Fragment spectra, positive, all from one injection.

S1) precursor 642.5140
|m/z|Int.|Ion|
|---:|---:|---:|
|57.0336|2||
|57.0700|82|C4H9+|
|59.0493|33|C3H7O+|
|69.0699|6|C5H9+|
|71.0855|95|C5H11+|
|73.0648|12|C4H9O+|
|83.0855|6|C6H11+|
|85.0647|3||
|85.1012|84|C6H13+|
|87.0440|12|C4H7O2+|
|87.0804|13|C5H11O+|
|89.0597|100|C4H9O2+|
|97.1013|9|C7H13+|
|99.1168|17|C7H15+|
|101.0597|5|C5H9O2+|
|103.0753|25|C5H11O2+|
|111.1169|4||
|113.1324|7|C8H17+|
|117.0909|11|C6H13O2+|
|129.0910|3||
|131.1064|7|C7H15O2+|
|133.0858|28|C6H13O3+|
|141.1636|2||
|147.1015|8|C7H15O3+|
|155.1793|5|C11H23+|
|169.1948|2||
|177.1120|7|C8H17O4+|
|243.2318|3||
Interpretation: Ion C33H72NO10+, likely [M+NH4]+ of C33H68O10; structure open. Likely class: Organooxygen compounds. Elutes at 1265 s.
Ranked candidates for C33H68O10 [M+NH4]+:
- 15% CCCCCCCCCCCCOCC(C)OCC(C)OCC(C)OCCOCCOCCOCCOCCOCCO
- 6% CCCCCCCCCCCCCOCC(C)OCC(C)OCCOCCOCCOCCOCCOCCOCCO
- 79% something else

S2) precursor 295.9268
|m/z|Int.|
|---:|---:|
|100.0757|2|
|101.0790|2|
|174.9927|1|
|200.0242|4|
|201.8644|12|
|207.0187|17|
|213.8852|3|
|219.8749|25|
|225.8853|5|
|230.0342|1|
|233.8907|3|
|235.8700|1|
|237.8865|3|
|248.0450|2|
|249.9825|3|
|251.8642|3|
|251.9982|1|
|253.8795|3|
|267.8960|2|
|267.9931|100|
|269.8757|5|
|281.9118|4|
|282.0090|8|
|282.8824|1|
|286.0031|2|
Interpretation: Reads as metal adduct ion. Elutes at 1578 s.

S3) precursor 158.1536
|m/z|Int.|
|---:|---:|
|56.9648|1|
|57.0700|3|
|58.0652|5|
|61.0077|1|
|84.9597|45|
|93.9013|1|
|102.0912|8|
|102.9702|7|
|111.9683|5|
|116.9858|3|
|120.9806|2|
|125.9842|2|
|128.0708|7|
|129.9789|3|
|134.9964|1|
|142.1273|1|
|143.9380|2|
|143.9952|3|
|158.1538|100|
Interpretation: Best ion formula, uncertain: C9H20NO+. The call may need more than this one scan. Elutes at 1515 s.

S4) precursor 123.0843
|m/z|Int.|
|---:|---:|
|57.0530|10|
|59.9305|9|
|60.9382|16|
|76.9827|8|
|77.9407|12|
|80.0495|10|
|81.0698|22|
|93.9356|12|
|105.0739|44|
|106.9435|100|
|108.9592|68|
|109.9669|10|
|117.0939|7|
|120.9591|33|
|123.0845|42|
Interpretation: Reads as inorganic or metal-containing ion. Elutes at 1352 s.

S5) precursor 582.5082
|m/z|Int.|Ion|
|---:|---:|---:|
|57.0700|100|C4H9+|
|71.0856|3||
|90.9768|4||
|123.1170|4|C9H15+|
|133.0651|3||
|133.1012|9|C10H13+|
|137.0598|3||
|147.1169|5|C11H15+|
|151.1117|3||
|155.0703|7|C8H11O3+|
|165.1274|17|C11H17O+|
|175.1119|5|C12H15O+|
|193.1224|4|C12H17O2+|
|207.1748|4||
|211.1328|6|C12H19O3+|
|221.1171|6|C13H17O3+|
|231.1738|4|C16H23O+|
|237.0791|11||
|240.0269|5||
|242.9254|4||
|249.1845|16|C16H25O2+|
|252.8759|3||
|277.1796|12|C17H25O3+|
|311.1265|9||
|411.3255|2||
|463.4148|10|C30H55O3+ (C5H13NO2 lost)|
|519.4772|20|C34H63O3+ (CH5NO2 lost)|
|529.4613|11|C35H61O3+ (2 H2O + NH3 lost)|
Interpretation: Best ion formula, uncertain: C35H68NO5+. Elutes at 1361 s.
Ranked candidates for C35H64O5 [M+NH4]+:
- 14% CCCCCCCCCCCCC(O)C1CCC(C(O)CCCCCCCCCCCCC2=CC(C)OC2=O)O1
- 86% something else

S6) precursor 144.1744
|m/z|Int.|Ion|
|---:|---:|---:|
|60.0808|4|C3H10N+ (C6H12 lost)|
|73.9985|2||
|95.0959|2||
|102.1276|12|C6H16N+ (C3H6 lost)|
|144.1746|100|C9H22N+ precursor|
Interpretation: [M+H]+ of C9H21N; best candidate, uncertain: Tripropylamine, CCCN(CCC)CCC. Likely class: Organonitrogen compounds. Elutes at 1334 s.
Ranked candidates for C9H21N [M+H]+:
- 60% Tripropylamine, CCCN(CCC)CCC
- 4% Triisopropylamine, CC(C)N(C(C)C)C(C)C
- 36% something else

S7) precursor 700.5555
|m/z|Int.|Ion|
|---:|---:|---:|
|57.0337|3||
|57.0700|92|C4H9+|
|59.0492|46|C3H7O+|
|69.0699|8|C5H9+|
|71.0855|98|C5H11+|
|73.0647|9|C4H9O+|
|80.9390|3||
|83.0855|8|C6H11+|
|85.1011|96|C6H13+|
|87.0442|14|C4H7O2+|
|87.0805|13|C5H11O+|
|89.0597|100|C4H9O2+|
|90.9766|4||
|97.1012|6|C7H13+|
|99.1168|19|C7H15+|
|101.0597|5|C5H9O2+|
|103.0753|34|C5H11O2+|
|113.1324|8|C8H17+|
|117.0910|10|C6H13O2+|
|129.0911|4||
|131.1067|8|C7H15O2+|
|133.0860|27|C6H13O3+|
|147.1015|8|C7H15O3+|
|155.1792|6|C11H23+|
|158.9631|4||
|177.1121|7|C8H17O4+|
|206.8997|9||
|206.9118|7||
Interpretation: Ion C36H78NO11+, likely [M+NH4]+ of C36H74O11; structure open. Likely class: Organooxygen compounds. Elutes at 1278 s.
Ranked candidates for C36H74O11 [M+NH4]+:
- 30% CCCCCCCCCCCCOCC(C)OCC(C)OCC(C)OCC(C)OCCOCCOCCOCCOCCOCCO
- 70% something else

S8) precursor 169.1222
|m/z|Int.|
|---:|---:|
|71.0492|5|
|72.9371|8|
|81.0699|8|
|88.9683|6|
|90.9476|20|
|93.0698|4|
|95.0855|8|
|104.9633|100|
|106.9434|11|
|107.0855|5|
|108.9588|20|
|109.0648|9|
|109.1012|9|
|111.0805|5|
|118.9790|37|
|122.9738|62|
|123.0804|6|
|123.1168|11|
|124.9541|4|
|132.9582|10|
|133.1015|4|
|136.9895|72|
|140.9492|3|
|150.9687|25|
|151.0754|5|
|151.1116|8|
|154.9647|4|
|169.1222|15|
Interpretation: Ion C10H17O2+, likely [M+H]+ of C10H16O2; structure open. Some main peaks are unassigned, so the spectrum may be mixed. Elutes at 1599 s.

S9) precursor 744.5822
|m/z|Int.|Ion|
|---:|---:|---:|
|57.0337|2||
|57.0700|79|C4H9+|
|59.0493|32|C3H7O+|
|69.0700|6|C5H9+|
|71.0856|87|C5H11+|
|73.0648|20|C4H9O+|
|83.0854|5|C6H11+|
|85.0648|3||
|85.1012|68|C6H13+|
|87.0441|14|C4H7O2+|
|87.0805|8|C5H11O+|
|89.0597|100|C4H9O2+|
|97.1012|8|C7H13+|
|99.1169|15|C7H15+|
|103.0753|16|C5H11O2+|
|111.1169|4|C8H15+|
|113.1326|6|C8H17+|
|117.0910|22|C6H13O2+|
|127.1482|2||
|129.0910|3||
|131.0703|4||
|131.1065|4|C7H15O2+|
|133.0859|28|C6H13O3+|
|147.1015|3||
|169.1948|3||
|177.1120|9|C8H17O4+|
|207.8634|3||
|240.0276|3||
Interpretation: Ion C38H82NO12+, likely [M+NH4]+ of C38H78O12; structure open. Likely class: Organooxygen compounds. Elutes at 1283 s.
Ranked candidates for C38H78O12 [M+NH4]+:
- 15% CCCCCCCCCCCCOCC(C)OCC(C)OCC(C)OCC(C)OCCOCCOCCOCCOCCOCCOCCO (in silico)
- 85% something else

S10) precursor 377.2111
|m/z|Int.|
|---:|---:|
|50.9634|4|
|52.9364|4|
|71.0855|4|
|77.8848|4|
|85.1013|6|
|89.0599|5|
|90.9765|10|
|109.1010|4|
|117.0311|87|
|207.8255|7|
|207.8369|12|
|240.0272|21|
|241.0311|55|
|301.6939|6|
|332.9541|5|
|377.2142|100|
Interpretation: Small ions: 109.1010 C8H13+, 89.0599 C4H9O2+, 85.1013 C6H13+. Formula: undetermined. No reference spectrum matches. Elutes at 1312 s.

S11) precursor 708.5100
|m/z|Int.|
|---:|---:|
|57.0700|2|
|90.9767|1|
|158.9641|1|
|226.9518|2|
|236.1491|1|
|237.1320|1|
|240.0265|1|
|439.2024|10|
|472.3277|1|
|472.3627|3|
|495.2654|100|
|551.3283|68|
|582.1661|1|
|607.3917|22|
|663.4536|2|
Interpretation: Tentative formulas, best first: C37H76NO7P2+, score 0.34. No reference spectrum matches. Elutes at 1384 s.

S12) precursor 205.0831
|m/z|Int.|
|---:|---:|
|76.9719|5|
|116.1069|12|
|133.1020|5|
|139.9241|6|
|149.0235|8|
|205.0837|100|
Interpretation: Best ion formula, uncertain: C10H14NaO3+. Elutes at 1349 s.

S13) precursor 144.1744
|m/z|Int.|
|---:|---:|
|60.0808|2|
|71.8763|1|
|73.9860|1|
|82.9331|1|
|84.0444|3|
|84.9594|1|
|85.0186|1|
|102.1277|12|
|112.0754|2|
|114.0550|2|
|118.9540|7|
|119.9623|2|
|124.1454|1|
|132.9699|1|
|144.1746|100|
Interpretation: Ion C9H22N+, likely [M+H]+ of C9H21N; structure open. Elutes at 1521 s.

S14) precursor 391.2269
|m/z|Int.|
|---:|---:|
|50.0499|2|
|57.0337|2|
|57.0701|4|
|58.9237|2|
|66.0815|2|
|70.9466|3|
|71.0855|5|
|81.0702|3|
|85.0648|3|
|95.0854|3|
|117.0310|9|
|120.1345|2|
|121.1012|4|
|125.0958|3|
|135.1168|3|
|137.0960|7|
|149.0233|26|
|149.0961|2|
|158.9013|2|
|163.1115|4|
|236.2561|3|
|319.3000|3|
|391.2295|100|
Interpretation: Small ions: 135.1168 C10H15+, 121.1012 C9H13+, 95.0854 C7H11+, 81.0702 C6H9+, 71.0855 C5H11+, 57.0701 C4H9+, 57.0337 C3H5O+. Formula: undetermined. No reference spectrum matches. Elutes at 1355 s.

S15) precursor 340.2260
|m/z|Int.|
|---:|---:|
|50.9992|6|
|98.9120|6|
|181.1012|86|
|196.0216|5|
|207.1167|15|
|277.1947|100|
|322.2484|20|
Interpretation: Tentative formulas, best first: C22H30NO2+, score 0.51. Top candidate: [M+H]+ of C22H29NO2. Under C22H30NO2+: main product ions: 277.1947 C21H25+, 207.1167 C16H15+, 181.1012 C14H13+. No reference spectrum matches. Elutes at 1262 s.

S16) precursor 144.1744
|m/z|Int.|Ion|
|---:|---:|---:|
|60.0808|2|C3H10N+ (C6H12 lost)|
|64.9230|2||
|79.9849|2||
|102.0551|2||
|102.1277|9|C6H16N+ (C3H6 lost)|
|144.1747|100|C9H22N+ precursor|
Interpretation: [M+H]+ of C9H21N; best candidate, uncertain: Tripropylamine, CCCN(CCC)CCC. Likely class: Organonitrogen compounds. Elutes at 1410 s.
Ranked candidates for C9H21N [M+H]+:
- 59% Tripropylamine, CCCN(CCC)CCC
- 3% Triisopropylamine, CC(C)N(C(C)C)C(C)C
- 38% something else

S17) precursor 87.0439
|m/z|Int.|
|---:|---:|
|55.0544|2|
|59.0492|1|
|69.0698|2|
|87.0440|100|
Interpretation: Ion formula C4H7O2+; adduct and structure open. Another ion of the same compound would help confirm this. Elutes at 1540 s.

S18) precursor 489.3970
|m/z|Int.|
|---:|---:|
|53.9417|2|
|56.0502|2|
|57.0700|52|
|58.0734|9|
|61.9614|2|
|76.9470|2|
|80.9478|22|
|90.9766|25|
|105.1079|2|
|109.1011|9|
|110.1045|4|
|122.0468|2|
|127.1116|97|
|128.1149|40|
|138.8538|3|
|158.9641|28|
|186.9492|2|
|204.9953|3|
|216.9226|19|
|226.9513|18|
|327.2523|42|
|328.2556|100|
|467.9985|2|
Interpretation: Ion formula C27H54NO6+; adduct and structure open. The selected precursor is its M+1 isotope peak. Elutes at 1399 s.

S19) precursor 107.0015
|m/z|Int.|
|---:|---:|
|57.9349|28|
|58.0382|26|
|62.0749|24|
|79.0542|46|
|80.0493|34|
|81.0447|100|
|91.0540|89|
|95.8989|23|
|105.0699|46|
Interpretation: Formula: undetermined. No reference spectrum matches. Elutes at 1470 s.

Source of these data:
Acquired on: Q Exactive HF
Study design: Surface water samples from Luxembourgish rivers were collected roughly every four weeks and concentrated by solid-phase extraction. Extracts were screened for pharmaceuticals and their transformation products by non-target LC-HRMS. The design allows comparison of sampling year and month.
Setting: river, Luxembourg monitoring
Material: river surface water
Extract: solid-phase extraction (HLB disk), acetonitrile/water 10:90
Method: LC-HRMS Q Exactive HF, positive mode
Title: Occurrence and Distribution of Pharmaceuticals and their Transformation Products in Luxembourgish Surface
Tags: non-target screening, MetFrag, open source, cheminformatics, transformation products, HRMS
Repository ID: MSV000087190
